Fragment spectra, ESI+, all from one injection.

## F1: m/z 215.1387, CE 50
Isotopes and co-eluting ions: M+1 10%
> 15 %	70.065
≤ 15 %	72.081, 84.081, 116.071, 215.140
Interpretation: [M+H]+ of C10H18N2O3; probably H-Pro-Val-OH, CC(C)C(NC(=O)C1CCCN1)C(=O)O or a near isomer. Likely class: Carboxylic acids and derivatives. Eluted at 16.5 min.
Peaks: 215.140 = C10H19N2O3+ precursor | 70.065 = C4H8N+
Possible structures for C10H18N2O3 [M+H]+ (probability): H-Pro-Val-OH, CC(C)C(NC(=O)C1CCCN1)C(=O)O (78%) | something else (22%)

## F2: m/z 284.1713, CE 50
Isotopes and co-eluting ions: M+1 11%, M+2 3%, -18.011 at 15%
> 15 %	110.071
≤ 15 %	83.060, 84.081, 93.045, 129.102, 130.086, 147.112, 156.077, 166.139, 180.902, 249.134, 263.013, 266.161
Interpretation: [M+H]+ of C12H21N5O3; a weak lead is Histidinyl-Lysine, NCCCCC(NC(=O)C(N)Cc1c[nH]cn1)C(=O)O or something close to it. Eluted at 16.5 min.
Peaks: 156.077 = C6H10N3O2+ | 110.071 = C5H8N3+ | 93.045 = C5H5N2+ | 84.081 = C5H10N+ | 83.060 = C4H7N2+
Possible structures for C12H21N5O3 [M+H]+ (probability): Histidinyl-Lysine, NCCCCC(NC(=O)C(N)Cc1c[nH]cn1)C(=O)O (33%) | lysylhistidine, NCCCCC(N)C(=O)NC(Cc1cnc[nH]1)C(=O)O (14%) | something else (53%)

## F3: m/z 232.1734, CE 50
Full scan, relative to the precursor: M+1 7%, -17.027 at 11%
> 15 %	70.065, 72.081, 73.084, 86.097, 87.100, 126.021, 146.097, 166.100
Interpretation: [M+H]+ of C11H22N2O3; a weak lead is ValylIsoleucine, CCC(C)C(NC(=O)C(N)C(C)C)C(=O)O or something close to it. Likely class: Carboxylic acids and derivatives. The selected precursor is its M+1 isotope peak. Eluted at 16.5 min.

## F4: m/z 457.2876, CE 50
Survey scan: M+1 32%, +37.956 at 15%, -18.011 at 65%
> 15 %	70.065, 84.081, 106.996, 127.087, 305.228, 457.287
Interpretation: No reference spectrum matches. No confident formula. By mass alone: 84.081 C5H10N+, 70.065 C4H8N+. Often a marker: 84.081 (lysine or pipecolate immonium), 70.065 (proline immonium); isomers are possible. Eluted at 16.5 min.

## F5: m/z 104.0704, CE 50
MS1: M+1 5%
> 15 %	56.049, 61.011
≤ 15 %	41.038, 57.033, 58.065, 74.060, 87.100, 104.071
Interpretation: Ion C4H10NO2+, likely [M+H]+ of C4H9NO2; structure open. Eluted at 16.5 min.
Peaks: 104.071 = C4H10NO2+ precursor | 74.060 = C3H8NO+ (loss of CH2O) | 58.065 = C3H8N+ (loss of CH2O2) | 57.033 = C3H5O+ (loss of CH5NO) | 56.049 = C3H6N+ (loss of CH4O2)
Possible structures for C4H9NO2 [M+H]+ (probability): (3-aminooxetan-3-yl)methanol, NC1(CO)COC1 (11%) | something else (89%)

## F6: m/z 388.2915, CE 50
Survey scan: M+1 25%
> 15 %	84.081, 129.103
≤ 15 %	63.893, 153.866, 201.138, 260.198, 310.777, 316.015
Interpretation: Ion C18H38N5O4+, likely [M+H]+ of C18H37N5O4; structure open. Eluted at 16.5 min.
Peaks: 201.138 = C13H17N2+ | 129.103 = C6H13N2O+ | 84.081 = C5H10N+
Possible structures for C18H37N5O4 [M+H]+ (probability): lysylleucyllysine, CC(C)CC(NC(=O)C(N)CCCCN)C(=O)NC(CCCCN)C(=O)O (13%) | leucyllysyllysine, CC(C)CC(N)C(=O)NC(CCCCN)C(=O)NC(CCCCN)C(=O)O (4%) | lysylisoleucyllysine, CCC(C)C(NC(=O)C(N)CCCCN)C(=O)NC(CCCCN)C(=O)O (4%) | something else (79%)

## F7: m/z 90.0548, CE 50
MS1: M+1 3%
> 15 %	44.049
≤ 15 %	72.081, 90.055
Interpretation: [M+H]+ of C3H7NO2; best candidate, uncertain: Alanine, CC(N)C(=O)O. Eluted at 16.5 min.
Peaks: 90.055 = C3H8NO2+ precursor | 44.049 = C2H6N+ (loss of CH2O2)
Possible structures for C3H7NO2 [M+H]+ (probability): Alanine, CC(N)C(=O)O (51%) | Sarcosine, CNCC(=O)O (13%) | something else (36%)

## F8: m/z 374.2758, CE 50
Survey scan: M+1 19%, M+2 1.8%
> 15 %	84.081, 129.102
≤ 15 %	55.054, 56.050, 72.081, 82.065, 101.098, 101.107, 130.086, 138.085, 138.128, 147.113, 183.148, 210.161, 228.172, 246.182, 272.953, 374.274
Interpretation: [M+H]+ of C17H35N5O4; a weak lead is lysylvalyllysine, CC(C)C(NC(=O)C(N)CCCCN)C(=O)NC(CCCCN)C(=O)O or something close to it. Eluted at 16.5 min.
Peaks: 374.274 = C17H36N5O4+ precursor | 246.182 = C11H24N3O3+ | 183.148 = C10H19N2O+ | 147.113 = C6H15N2O2+ | 130.086 = C6H12NO2+ | 129.102 = C6H13N2O+ | 84.081 = C5H10N+ | 72.081 = C4H10N+
Possible structures for C17H35N5O4 [M+H]+ (probability): lysylvalyllysine, CC(C)C(NC(=O)C(N)CCCCN)C(=O)NC(CCCCN)C(=O)O (52%) | something else (48%)

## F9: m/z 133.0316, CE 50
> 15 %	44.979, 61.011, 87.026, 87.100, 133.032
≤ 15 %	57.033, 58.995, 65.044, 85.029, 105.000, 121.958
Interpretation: Ion C5H9O2S+, likely [M+H]+ of C5H8O2S; structure open. The spectrum may be mixed. Eluted at 16.5 min.
Peaks: 133.032 = C5H9O2S+ precursor | 105.000 = C3H5O2S+ (loss of C2H4) | 87.026 = C4H7S+ (loss of CH2O2) | 85.029 = C4H5O2+ (loss of CH4S) | 61.011 = C2H5S+ (loss of C3H4O2) | 58.995 = C2H3S+ (loss of C3H6O2) | 57.033 = C3H5O+ (loss of C2H4OS) | 44.979 = CHS+ (loss of C4H8O2)
Possible structures for C5H8O2S [M+H]+ (probability): 3-methylsulfanyloxolan-2-one, CSC1CCOC1=O (19%) | something else (81%)

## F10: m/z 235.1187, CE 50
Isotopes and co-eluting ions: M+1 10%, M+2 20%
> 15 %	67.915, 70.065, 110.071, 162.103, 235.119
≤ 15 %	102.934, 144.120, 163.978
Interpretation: Likely Cyclo(his-pro), O=C1C(Cc2cnc[nH]2)N=C(O)C2CCCN12 (C11H14N4O2, [M+H]+). Eluted at 16.5 min.
Peaks: 235.119 = C11H15N4O2+ precursor | 162.103 = C9H12N3+ (loss of C2H3NO2) | 110.071 = C5H8N3+ histidine immonium | 70.065 = C4H8N+ pyrrolinium (proline/pyrrolidine immonium)
Possible structures for C11H14N4O2 [M+H]+ (probability): Cyclo(his-pro), O=C1C(Cc2cnc[nH]2)N=C(O)C2CCCN12 (80%) | something else (20%)

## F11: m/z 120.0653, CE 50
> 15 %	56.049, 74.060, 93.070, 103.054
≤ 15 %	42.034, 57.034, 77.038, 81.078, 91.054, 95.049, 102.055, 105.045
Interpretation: The ion is C4H10NO3+. The spectrum may be mixed. Eluted at 16.5 min.

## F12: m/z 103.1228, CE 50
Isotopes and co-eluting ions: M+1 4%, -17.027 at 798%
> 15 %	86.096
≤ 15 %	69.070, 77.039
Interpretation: Likely Cadaverine, NCCCCCN (C5H14N2, [M+H]+). Eluted at 16.5 min.
Peaks: 86.096 = C5H12N+ (loss of NH3)
Possible structures for C5H14N2 [M+H]+ (probability): Cadaverine, NCCCCCN (86%) | something else (14%)

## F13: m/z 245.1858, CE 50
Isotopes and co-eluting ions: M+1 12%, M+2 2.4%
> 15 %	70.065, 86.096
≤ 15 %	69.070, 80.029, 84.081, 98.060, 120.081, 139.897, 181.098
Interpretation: [M+H]+ of C12H24N2O3; a weak lead is H-Leu-Ile-OH, CCC(C)C(NC(=O)C(N)CC(C)C)C(=O)O or something close to it. Eluted at 16.5 min.
Peaks: 98.060 = C5H8NO+ | 86.096 = C5H12N+ | 84.081 = C5H10N+ | 70.065 = C4H8N+ | 69.070 = C5H9+

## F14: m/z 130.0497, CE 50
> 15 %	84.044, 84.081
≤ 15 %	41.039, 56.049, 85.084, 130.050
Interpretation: The ion is C5H8NO3+. Possibly formed in the source. Much of the strong signal is not assigned to this ion. The spectrum may be mixed. Eluted at 16.5 min.

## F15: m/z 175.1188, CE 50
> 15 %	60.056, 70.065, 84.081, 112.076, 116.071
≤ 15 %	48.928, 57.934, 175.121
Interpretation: [M+H]+ of C6H14N4O2; best candidate, uncertain: Arginine, NC(N)=NCCCC(N)C(=O)O. A better scan would help confirm this. The spectrum may be mixed. Eluted at 16.5 min.
Peaks: 116.071 = C5H10NO2+ (loss of CH5N3) | 84.081 = C5H10N+ (loss of CH5N3O2) | 70.065 = C4H8N+
Possible structures for C6H14N4O2 [M+H]+ (probability): Arginine, NC(N)=NCCCC(N)C(=O)O (70%) | something else (30%)

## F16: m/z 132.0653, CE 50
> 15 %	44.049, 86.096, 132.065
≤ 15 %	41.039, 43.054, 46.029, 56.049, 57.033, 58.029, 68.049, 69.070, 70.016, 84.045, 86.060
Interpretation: The ion is C5H10NO3+. Much of the strong signal is not assigned to this ion. The spectrum may be mixed. Eluted at 16.5 min.

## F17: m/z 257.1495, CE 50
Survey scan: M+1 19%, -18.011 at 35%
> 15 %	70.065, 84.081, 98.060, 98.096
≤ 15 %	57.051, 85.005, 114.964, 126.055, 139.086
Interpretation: Ion C12H21N2O4+, likely [M+H]+ of C12H20N2O4; structure open. Eluted at 16.5 min.
Peaks: 139.086 = C7H11N2O+ | 126.055 = C6H8NO2+ | 98.096 = C6H12N+ | 98.060 = C5H8NO+ | 84.081 = C5H10N+ | 70.065 = C4H8N+
Possible structures for C12H20N2O4 [M+H]+ (probability): CCC(C)C(NC(=O)CN1CCCC1=O)C(=O)O (10%) | CC(C)CC(NC(=O)C1CCCN1C=O)C(=O)O (in silico) (6%) | CCC(C)C(NC(=O)C1CCCN1C=O)C(=O)O (in silico) (5%) | CC(C)CC(NC(=O)CN1CCCC1=O)C(=O)O (3%) | something else (76%)

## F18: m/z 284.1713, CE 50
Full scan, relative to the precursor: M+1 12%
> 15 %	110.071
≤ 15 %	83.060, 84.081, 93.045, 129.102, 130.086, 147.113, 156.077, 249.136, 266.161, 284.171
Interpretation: [M+H]+ of C12H21N5O3; a weak lead is Histidinyl-Lysine, NCCCCC(NC(=O)C(N)Cc1c[nH]cn1)C(=O)O or something close to it. Likely class: Carboxylic acids and derivatives. Eluted at 16.5 min.
Peaks: 284.171 = C12H22N5O3+ precursor | 156.077 = C6H10N3O2+ | 110.071 = C5H8N3+ | 93.045 = C5H5N2+ | 84.081 = C5H10N+ | 83.060 = C4H7N2+
Possible structures for C12H21N5O3 [M+H]+ (probability): Histidinyl-Lysine, NCCCCC(NC(=O)C(N)Cc1c[nH]cn1)C(=O)O (33%) | lysylhistidine, NCCCCC(N)C(=O)NC(Cc1cnc[nH]1)C(=O)O (14%) | something else (53%)

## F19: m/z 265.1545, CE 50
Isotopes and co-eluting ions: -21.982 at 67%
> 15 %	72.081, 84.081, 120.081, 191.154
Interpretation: [M+H]+ of C14H20N2O3; probably Valylphenylalanine, CC(C)C(N)C(=O)NC(Cc1ccccc1)C(=O)O or a near isomer. Eluted at 16.5 min.
Peaks: 191.154 = C12H19N2+ (loss of C2H2O3) | 120.081 = C8H10N+ | 84.081 = C5H10N+ | 72.081 = C4H10N+
Possible structures for C14H20N2O3 [M+H]+ (probability): Valylphenylalanine, CC(C)C(N)C(=O)NC(Cc1ccccc1)C(=O)O (29%) | something else (71%)

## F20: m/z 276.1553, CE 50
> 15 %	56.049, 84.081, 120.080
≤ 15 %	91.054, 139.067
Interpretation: Ion C11H22N3O5+, likely [M+H]+ of C11H21N3O5; structure open. A better scan would help confirm this. Eluted at 16.5 min.
Peaks: 120.080 = C8H10N+ | 91.054 = C7H7+ | 84.081 = C5H10N+ | 56.049 = C3H6N+
Possible structures for C11H21N3O5 [M+H]+ (probability): lysylglutamic acid, NCCCCC(N)C(=O)NC(CCC(=O)O)C(=O)O (34%) | gamma-Glutamyllysine, NCCCCC(NC(=O)CCC(N)C(=O)O)C(=O)O (8%) | NC(CCCCNC(=O)CCC(N)C(=O)O)C(=O)O (4%) | something else (54%)

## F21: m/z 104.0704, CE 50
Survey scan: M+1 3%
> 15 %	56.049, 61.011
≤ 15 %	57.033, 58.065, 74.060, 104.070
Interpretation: Ion C4H10NO2+, likely [M+H]+ of C4H9NO2; structure open. Eluted at 16.5 min.
Peaks: 104.070 = C4H10NO2+ precursor | 74.060 = C3H8NO+ (loss of CH2O) | 58.065 = C3H8N+ (loss of CH2O2) | 57.033 = C3H5O+ (loss of CH5NO) | 56.049 = C3H6N+ (loss of CH4O2)
Possible structures for C4H9NO2 [M+H]+ (probability): (3-aminooxetan-3-yl)methanol, NC1(CO)COC1 (11%) | something else (89%)

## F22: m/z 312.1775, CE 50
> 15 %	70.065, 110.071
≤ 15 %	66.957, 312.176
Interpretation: Tentative composition C12H22N7O3+. Eluted at 16.5 min.
Peaks: 312.176 = C12H22N7O3+ precursor | 110.071 = C5H8N3+ | 70.065 = C4H8N+
Possible structures for C12H21N7O3 [M+H]+ (probability): histidylarginine, NC(N)=NCCCC(NC(=O)C(N)Cc1cnc[nH]1)C(=O)O (7%) | arginylhistidine, N=C(N)NCCCC(N)C(=O)NC(Cc1cnc[nH]1)C(=O)O (7%) | NC(N)=NCCCC(N)C(=O)n1cnc(CC(N)C(=O)O)c1 (6%) | something else (80%)

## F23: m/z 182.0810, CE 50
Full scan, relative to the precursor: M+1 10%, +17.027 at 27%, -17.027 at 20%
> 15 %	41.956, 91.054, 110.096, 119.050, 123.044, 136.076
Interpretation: Likely Tyrosine, NC(Cc1ccc(O)cc1)C(=O)O (C9H11NO3, [M+H]+). Likely class: Carboxylic acids and derivatives. Eluted at 16.6 min.
Peaks: 136.076 = C8H10NO+ tyrosine immonium | 123.044 = C7H7O2+ (loss of C2H5NO) | 119.050 = C8H7O+ (loss of CH5NO2) | 110.096 = C7H12N+ (loss of C2O3) | 91.054 = C7H7+ benzyl/tropylium
Possible structures for C9H11NO3 [M+H]+ (probability): Tyrosine, NC(Cc1ccc(O)cc1)C(=O)O (89%) | something else (11%)

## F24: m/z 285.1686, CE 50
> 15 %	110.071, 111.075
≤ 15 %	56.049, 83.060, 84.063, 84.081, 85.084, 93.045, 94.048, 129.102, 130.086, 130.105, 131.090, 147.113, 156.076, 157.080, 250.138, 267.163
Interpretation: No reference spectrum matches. No confident formula. By mass alone: 110.071 C5H8N3+, 93.045 C5H5N2+, 84.081 C5H10N+, 83.060 C4H7N2+. Often a marker: 110.071 (histidine immonium); isomers are possible. The spectrum may be mixed. Eluted at 16.6 min.

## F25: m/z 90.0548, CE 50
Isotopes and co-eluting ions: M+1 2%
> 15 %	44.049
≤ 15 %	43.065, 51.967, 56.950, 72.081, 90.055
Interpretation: Ion C3H8NO2+, likely [M+H]+ of C3H7NO2; structure open. Eluted at 16.6 min.
Peaks: 90.055 = C3H8NO2+ precursor | 44.049 = C2H6N+ (loss of CH2O2)
Possible structures for C3H7NO2 [M+H]+ (probability): Sarcosine, CNCC(=O)O (37%) | something else (63%)

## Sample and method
Sample origin: Escherichia coli
MS platform: Thermo Orbitrap Exploris 240
Time: 2 h
Material: culture supernatant
Dose: 4x MIC
Strain: clinical isolate
Sample metadata: timepoint: 2h; treatment: 4MIC CZA - 0MIC TGC
Study: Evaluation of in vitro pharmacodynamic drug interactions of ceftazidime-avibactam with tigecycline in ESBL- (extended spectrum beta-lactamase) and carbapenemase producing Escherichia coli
